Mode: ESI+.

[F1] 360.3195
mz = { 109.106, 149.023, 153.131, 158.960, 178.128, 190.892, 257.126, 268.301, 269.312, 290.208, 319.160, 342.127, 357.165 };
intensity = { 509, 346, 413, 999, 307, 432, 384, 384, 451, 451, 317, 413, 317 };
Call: Ion formula C22H43NNaO+; adduct and structure open. This ion alone may not settle the call. Much of the strong signal is not assigned to this ion. Eluted at 8.2 min.

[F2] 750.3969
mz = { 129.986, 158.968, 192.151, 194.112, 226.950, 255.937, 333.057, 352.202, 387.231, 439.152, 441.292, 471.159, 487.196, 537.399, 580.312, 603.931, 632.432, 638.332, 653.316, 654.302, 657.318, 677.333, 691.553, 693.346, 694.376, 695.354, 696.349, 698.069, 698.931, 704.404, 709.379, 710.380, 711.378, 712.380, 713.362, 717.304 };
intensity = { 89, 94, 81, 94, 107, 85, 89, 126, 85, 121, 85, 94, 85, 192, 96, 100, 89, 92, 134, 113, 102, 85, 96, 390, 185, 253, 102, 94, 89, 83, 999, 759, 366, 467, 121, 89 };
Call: Formula candidates: C46H56NO8+ 0.20. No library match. Eluted at 9.2 min.

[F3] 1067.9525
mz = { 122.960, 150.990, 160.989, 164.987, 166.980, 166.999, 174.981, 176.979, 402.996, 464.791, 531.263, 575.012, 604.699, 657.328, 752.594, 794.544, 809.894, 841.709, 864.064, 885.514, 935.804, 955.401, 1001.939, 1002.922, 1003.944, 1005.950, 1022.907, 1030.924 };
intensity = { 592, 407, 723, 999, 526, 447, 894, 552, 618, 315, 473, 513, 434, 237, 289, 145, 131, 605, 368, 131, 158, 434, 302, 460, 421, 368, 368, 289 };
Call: Mass differences fit C2H7N to 1022.907, CH2O2 + H2O to 1003.944. Formula: undetermined. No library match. Eluted at 9.7 min.

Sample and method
Acquired on: maXis
Study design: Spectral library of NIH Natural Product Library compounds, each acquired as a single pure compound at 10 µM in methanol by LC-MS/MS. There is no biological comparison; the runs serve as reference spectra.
Method: Bruker maXis qTOF, positive ESI, C18 reversed phase LC-MS/MS
Material: natural product library compound MLS000863638
Run type: standard
Project: NIH Natural Products Library
